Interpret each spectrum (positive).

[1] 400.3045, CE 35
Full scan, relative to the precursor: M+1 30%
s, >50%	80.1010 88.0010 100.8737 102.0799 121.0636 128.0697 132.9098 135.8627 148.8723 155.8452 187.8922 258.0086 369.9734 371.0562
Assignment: The ion is C22H42NO5+. Much of the strong signal is not assigned to this ion. Observed at 2.1 min.

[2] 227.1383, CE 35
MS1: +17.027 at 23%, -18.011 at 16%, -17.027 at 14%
w, <10%	128.8505
m, 10-50%	100.1115 [C6H14N+]
s, >50%	128.0699 [C6H10NO2+]
Assignment: Tentative composition C11H19N2O3+. Confidence 0.73. Observed at 2.4 min.

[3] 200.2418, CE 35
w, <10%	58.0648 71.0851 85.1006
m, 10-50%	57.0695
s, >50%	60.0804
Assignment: Unknown. The spectrum may be mixed. Observed at 2.4 min.

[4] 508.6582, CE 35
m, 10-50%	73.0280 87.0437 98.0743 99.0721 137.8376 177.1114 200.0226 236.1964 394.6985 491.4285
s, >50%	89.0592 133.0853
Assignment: No confident match or formula. Observed at 2.3 min.

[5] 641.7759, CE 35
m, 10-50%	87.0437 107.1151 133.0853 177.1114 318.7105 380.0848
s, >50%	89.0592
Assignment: Unassigned. The spectrum may be mixed. Observed at 2.5 min.

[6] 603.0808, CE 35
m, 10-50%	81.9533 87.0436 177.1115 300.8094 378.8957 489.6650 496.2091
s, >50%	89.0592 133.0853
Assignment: Ranked ion formulas (unconfirmed): C23H23O19+, score 0.76. Top candidate: [M+H]+ of C23H22O19. Under C23H23O19+: peaks explained: 133.0853 C6H13O3+, 89.0592 C4H9O2+, 87.0436 C4H7O2+. The spectrum may be mixed. Observed at 2.3 min.

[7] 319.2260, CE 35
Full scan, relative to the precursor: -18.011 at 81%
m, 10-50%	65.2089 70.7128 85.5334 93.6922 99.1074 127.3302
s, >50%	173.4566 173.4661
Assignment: Tentative composition C20H31O3+. A better scan would help confirm this. Much of the strong signal is not assigned to this ion. Observed at 2.3 min.

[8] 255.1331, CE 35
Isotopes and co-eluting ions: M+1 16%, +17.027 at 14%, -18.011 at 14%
w, <10%	66.0034 71.0134 [C3H3O2+] 84.0805 [C5H10N+] 130.0578 145.0812 145.9052
s, >50%	128.0699 [C6H10NO2+]
Assignment: Tentative composition C12H19N2O4+. Confidence 0.86. Observed at 2.4 min.

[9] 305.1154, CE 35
w, <10%	67.8855 92.0572 213.2401 221.0425 225.7525 282.1096 299.0334
m, 10-50%	58.0648 [C3H8N+] 91.0540 [C7H7+]
s, >50%	128.0700 [C6H10NO2+]
Assignment: Tentative composition C12H21N2O5S+. Confidence 0.51. The spectrum may be mixed. Observed at 2.5 min.

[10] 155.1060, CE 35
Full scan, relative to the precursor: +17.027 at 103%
w, <10%	61.0140 73.0704 83.0852 [C6H11+]
m, 10-50%	55.0538 [C4H7+] 81.0695 [C6H9+] 87.1142 102.9717 138.9937
s, >50%	67.0538 [C5H7+]
Assignment: Ion C9H15O2+, likely [M+H]+ of C9H14O2; structure open. Confidence 0.80. Observed at 2.2 min.

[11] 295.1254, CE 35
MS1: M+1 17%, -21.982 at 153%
w, <10%	139.0498 [C6H7N2O2+] 140.9472 189.9838 212.2413 262.8675
s, >50%	196.0570 [C7H11NNaO4+] 295.1250 [C12H20N2NaO5+ precursor]
Assignment: Tentative composition C12H20N2NaO5+. Confidence 0.51. Observed at 2.4 min.

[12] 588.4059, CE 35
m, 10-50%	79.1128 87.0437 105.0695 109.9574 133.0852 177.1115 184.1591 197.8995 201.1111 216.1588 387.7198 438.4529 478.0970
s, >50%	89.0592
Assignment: Ranked ion formulas (unconfirmed): C29H59NNaO9+, score 0.26. Observed at 2.3 min.

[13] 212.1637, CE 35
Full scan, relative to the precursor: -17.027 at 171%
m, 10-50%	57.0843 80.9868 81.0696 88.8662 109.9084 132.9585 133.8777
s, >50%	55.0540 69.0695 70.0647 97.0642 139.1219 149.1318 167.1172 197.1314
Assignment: Tentative composition C12H22NO2+. Observed at 2.2 min.

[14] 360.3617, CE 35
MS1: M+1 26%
w, <10%	91.0564 151.9500
m, 10-50%	126.0954 246.1507 268.2990 [C18H38N+]
s, >50%	91.0537 [C7H7+] 360.3619 [C25H46N+ precursor]
Assignment: Likely Cetalkonium, CCCCCCCCCCCCCCCC[N+](C)(C)Cc1ccccc1 or a close isomer (C25H46N, [M]+). A better scan would help confirm this. Confidence 0.88. Observed at 2.2 min.
Candidates for C25H46N [M]+, with the chance of each: 88% Cetalkonium, CCCCCCCCCCCCCCCC[N+](C)(C)Cc1ccccc1; 12% none of these

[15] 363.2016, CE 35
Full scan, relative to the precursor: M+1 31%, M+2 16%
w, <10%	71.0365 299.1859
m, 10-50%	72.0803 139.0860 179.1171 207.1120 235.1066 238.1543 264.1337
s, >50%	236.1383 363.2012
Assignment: Losses from the precursor: CH2O2 + H2O to 299.1859. Ranked ion formulas (unconfirmed): C18H27N4O4+, score 0.86. Top candidate: [M+H]+ of C18H26N4O4. Under C18H27N4O4+: fragment formulas: 299.1859 C17H23N4O+, 264.1337 C13H18N3O3+, 238.1543 C12H20N3O2+, 236.1383 C12H18N3O2+, 235.1066 C12H15N2O3+, 207.1120 C11H15N2O2+, 179.1171 C10H15N2O+, 139.0860 C7H11N2O+, 72.0803 C4H10N+. Observed at 2.2 min.

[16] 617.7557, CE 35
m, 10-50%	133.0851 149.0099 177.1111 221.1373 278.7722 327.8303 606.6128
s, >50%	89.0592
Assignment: Unknown. The spectrum may be mixed. Observed at 2.4 min.

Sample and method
Sample origin: Homo sapiens
Acquired on: Obitrap ID-X Tribrid
Method: HILIC, positive ESI, metabolomics
Material: tibial bone
Time: 2-10 days (fresh, pre-placement)
Decomposition stage: Fresh
Clinical group: deceased body donor
Study: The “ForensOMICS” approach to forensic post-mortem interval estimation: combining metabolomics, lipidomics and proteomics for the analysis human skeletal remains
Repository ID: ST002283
